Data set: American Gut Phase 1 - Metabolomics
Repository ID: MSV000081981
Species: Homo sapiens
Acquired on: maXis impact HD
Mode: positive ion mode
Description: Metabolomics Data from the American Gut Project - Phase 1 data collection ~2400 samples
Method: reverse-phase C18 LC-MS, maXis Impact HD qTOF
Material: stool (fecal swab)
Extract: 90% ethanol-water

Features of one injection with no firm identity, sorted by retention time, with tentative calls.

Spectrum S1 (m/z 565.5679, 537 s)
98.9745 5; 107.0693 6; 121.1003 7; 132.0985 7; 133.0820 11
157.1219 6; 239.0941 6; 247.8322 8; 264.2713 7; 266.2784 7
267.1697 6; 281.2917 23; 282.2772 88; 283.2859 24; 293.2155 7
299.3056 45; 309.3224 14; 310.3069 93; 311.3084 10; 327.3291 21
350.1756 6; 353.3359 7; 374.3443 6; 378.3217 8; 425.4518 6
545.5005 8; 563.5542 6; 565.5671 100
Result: Likely N-[2-(hexadecanoylamino)ethyl]octadecanamide, CCCCCCCCCCCCCCCCCC(=O)NCCNC(=O)CCCCCCCCCCCCCCC or a close isomer (C36H72N2O2, [M+H]+). A better scan would help confirm this.
Ranked candidates for C36H72N2O2 [M+H]+: N-[2-(hexadecanoylamino)ethyl]octadecanamide, CCCCCCCCCCCCCCCCCC(=O)NCCNC(=O)CCCCCCCCCCCCCCC 0.74; not listed 0.26
Peak formulas, by exact mass: 565.5671 = C36H73N2O2+ precursor; 353.3359 = C23H45O2+; 310.3069 = C20H40NO+; 309.3224 = C20H41N2+; 299.3056 = C18H39N2O+; 282.2772 = C18H36NO+; 281.2917 = C18H37N2+; 157.1219 = C9H17O2+; 121.1003 = C9H13+

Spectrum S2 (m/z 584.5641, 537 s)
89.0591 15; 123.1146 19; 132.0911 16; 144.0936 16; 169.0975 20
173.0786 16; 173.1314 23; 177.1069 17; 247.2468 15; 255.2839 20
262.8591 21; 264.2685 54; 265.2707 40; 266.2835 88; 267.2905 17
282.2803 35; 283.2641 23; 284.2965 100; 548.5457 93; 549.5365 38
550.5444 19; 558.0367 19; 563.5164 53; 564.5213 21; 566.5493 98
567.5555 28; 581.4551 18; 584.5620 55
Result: The ion is C36H74NO4+. A better scan would help confirm this.

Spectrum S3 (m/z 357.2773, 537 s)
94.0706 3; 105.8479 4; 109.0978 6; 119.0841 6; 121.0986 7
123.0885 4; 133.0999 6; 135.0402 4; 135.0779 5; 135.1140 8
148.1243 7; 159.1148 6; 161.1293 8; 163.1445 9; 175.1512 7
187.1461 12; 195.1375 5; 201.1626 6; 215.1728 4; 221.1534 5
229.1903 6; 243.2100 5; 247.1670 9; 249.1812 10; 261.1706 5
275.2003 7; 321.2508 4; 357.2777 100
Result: Best ion formula, uncertain: C24H37O2+.
Peak formulas, by exact mass: 357.2777 = C24H37O2+ precursor; 275.2003 = C18H27O2+ loss of C6H10; 249.1812 = C16H25O2+; 247.1670 = C16H23O2+; 243.2100 = C18H27+; 229.1903 = C17H25+; 221.1534 = C14H21O2+; 201.1626 = C15H21+; 195.1375 = C12H19O2+; 187.1461 = C14H19+; 161.1293 = C12H17+; 159.1148 = C12H15+; 135.1140 = C10H15+; 135.0779 = C9H11O+; 133.0999 = C10H13+; 121.0986 = C9H13+; 119.0841 = C9H11+

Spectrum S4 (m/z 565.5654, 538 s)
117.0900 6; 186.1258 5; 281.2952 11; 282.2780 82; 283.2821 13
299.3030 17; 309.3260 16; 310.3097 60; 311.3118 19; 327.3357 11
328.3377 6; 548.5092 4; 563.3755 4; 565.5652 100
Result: Likely N-[2-(hexadecanoylamino)ethyl]octadecanamide, CCCCCCCCCCCCCCCCCC(=O)NCCNC(=O)CCCCCCCCCCCCCCC or a close isomer (C36H72N2O2, [M+H]+).
Ranked candidates for C36H72N2O2 [M+H]+: N-[2-(hexadecanoylamino)ethyl]octadecanamide, CCCCCCCCCCCCCCCCCC(=O)NCCNC(=O)CCCCCCCCCCCCCCC 0.77; not listed 0.23
Peak formulas, by exact mass: 565.5652 = C36H73N2O2+ precursor; 327.3357 = C20H43N2O+; 310.3097 = C20H40NO+; 309.3260 = C20H41N2+; 299.3030 = C18H39N2O+; 282.2780 = C18H36NO+; 281.2952 = C18H37N2+; 117.0900 = C6H13O2+

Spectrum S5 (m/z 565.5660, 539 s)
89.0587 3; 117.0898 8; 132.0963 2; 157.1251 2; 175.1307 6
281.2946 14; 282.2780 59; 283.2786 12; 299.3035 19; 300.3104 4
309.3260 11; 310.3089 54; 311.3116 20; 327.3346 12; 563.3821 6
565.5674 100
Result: Likely N-[2-(hexadecanoylamino)ethyl]octadecanamide, CCCCCCCCCCCCCCCCCC(=O)NCCNC(=O)CCCCCCCCCCCCCCC or a close isomer (C36H72N2O2, [M+H]+).
Ranked candidates for C36H72N2O2 [M+H]+: N-[2-(hexadecanoylamino)ethyl]octadecanamide, CCCCCCCCCCCCCCCCCC(=O)NCCNC(=O)CCCCCCCCCCCCCCC 0.71; not listed 0.29
Peak formulas, by exact mass: 565.5674 = C36H73N2O2+ precursor; 327.3346 = C20H43N2O+; 310.3089 = C20H40NO+; 309.3260 = C20H41N2+; 299.3035 = C18H39N2O+; 282.2780 = C18H36NO+; 281.2946 = C18H37N2+; 117.0898 = C6H13O2+

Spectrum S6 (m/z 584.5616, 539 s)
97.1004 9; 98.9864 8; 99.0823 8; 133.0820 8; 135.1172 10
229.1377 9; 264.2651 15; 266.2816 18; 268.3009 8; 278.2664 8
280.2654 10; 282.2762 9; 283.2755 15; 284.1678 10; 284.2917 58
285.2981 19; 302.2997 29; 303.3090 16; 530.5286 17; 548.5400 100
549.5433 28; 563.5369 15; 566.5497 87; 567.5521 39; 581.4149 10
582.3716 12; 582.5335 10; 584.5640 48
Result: A weak lead: Cer 36:0;O3, C36H73NO4, [M+H]+.
Peak formulas, by exact mass: 566.5497 = C36H72NO3+ loss of H2O; 548.5400 = C36H70NO2+ loss of 2 H2O; 530.5286 = C36H68NO+ loss of 3 H2O; 302.2997 = C18H40NO2+; 284.2917 = C18H38NO+; 282.2762 = C18H36NO+; 266.2816 = C18H36N+; 264.2651 = C18H34N+; 135.1172 = C10H15+; 97.1004 = C7H13+

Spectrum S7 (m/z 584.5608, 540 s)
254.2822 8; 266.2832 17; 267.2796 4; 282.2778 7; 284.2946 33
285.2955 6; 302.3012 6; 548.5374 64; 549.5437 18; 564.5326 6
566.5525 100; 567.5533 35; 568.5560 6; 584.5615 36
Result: The ion is C36H74NO4+. Likely class: Sphingolipids.
Peak formulas, by exact mass: 584.5615 = C36H74NO4+ precursor; 548.5374 = C36H70NO2+ loss of 2 H2O; 302.3012 = C18H40NO2+; 284.2946 = C18H38NO+; 282.2778 = C18H36NO+; 266.2832 = C18H36N+; 254.2822 = C17H36N+

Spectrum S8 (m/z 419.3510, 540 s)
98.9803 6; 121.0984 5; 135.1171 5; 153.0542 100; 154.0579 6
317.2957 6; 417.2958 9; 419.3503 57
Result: Likely formula C27H46O3 ([M+H]+, ion C27H47O3+). A better scan would help confirm this.
Peak formulas, by exact mass: 419.3503 = C27H47O3+ precursor; 153.0542 = C8H9O3+; 135.1171 = C10H15+; 121.0984 = C9H13+

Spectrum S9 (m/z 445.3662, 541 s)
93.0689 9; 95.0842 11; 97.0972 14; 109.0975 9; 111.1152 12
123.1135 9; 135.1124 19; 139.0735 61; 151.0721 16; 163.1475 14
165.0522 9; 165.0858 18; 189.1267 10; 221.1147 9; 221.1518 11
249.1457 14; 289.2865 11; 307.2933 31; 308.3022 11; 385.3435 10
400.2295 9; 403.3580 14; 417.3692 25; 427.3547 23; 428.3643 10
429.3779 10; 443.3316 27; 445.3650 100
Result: Best ion formula, uncertain: C29H49O3+.
Peak formulas, by exact mass: 445.3650 = C29H49O3+ precursor; 427.3547 = C29H47O2+ loss of H2O; 417.3692 = C28H49O2+ loss of CO; 385.3435 = C27H45O+ loss of C2H4O2; 307.2933 = C21H39O+; 289.2865 = C21H37+; 249.1457 = C15H21O3+; 221.1518 = C14H21O2+; 221.1147 = C13H17O3+; 189.1267 = C13H17O+; 165.0522 = C9H9O3+; 163.1475 = C12H19+; 151.0721 = C9H11O2+; 139.0735 = C8H11O2+; 111.1152 = C8H15+; 95.0842 = C7H11+; 93.0689 = C7H9+

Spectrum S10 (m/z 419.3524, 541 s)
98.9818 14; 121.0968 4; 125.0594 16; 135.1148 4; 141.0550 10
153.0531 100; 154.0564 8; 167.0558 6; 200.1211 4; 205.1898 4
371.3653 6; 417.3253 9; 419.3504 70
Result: Likely formula C27H46O3 ([M+H]+, ion C27H47O3+). A better scan would help confirm this.
Peak formulas, by exact mass: 419.3504 = C27H47O3+ precursor; 153.0531 = C8H9O3+; 141.0550 = C7H9O3+; 135.1148 = C10H15+; 125.0594 = C7H9O2+

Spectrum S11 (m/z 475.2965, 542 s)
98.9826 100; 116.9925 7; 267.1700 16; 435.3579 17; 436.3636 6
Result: Best ion formula, uncertain: C28H44O4P+. A better scan would help confirm this.
Peak formulas, by exact mass: 98.9826 = H4O4P+

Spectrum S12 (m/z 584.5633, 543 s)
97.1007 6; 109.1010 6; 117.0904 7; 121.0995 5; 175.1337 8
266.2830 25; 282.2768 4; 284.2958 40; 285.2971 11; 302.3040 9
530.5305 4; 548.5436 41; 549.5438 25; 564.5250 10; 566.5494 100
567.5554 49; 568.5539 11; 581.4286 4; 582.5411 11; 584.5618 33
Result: A weak lead: Cer 36:0;O3, C36H73NO4, [M+H]+.
Peak formulas, by exact mass: 584.5618 = C36H74NO4+ precursor; 566.5494 = C36H72NO3+ loss of H2O; 530.5305 = C36H68NO+ loss of 3 H2O; 302.3040 = C18H40NO2+; 282.2768 = C18H36NO+; 266.2830 = C18H36N+; 121.0995 = C9H13+; 117.0904 = C6H13O2+; 109.1010 = C8H13+; 97.1007 = C7H13+

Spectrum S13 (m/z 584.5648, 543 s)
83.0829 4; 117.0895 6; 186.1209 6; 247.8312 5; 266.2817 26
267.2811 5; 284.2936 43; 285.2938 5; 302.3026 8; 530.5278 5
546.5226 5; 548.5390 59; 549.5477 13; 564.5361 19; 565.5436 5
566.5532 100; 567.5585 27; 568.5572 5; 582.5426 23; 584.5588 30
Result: The ion is C36H74NO4+.

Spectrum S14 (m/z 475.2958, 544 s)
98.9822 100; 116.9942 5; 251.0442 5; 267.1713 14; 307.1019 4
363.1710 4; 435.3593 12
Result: Best ion formula, uncertain: C28H44O4P+. A better scan would help confirm this.
Peak formulas, by exact mass: 363.1710 = C20H28O4P+; 98.9822 = H4O4P+

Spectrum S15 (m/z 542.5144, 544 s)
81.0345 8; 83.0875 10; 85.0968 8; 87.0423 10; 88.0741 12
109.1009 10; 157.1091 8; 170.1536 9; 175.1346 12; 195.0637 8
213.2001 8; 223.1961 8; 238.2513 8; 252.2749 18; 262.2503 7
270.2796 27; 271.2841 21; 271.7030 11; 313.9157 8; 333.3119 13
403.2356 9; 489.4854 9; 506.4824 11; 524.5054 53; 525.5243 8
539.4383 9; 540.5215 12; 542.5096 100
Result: The ion is C33H68NO4+. A better scan would help confirm this.
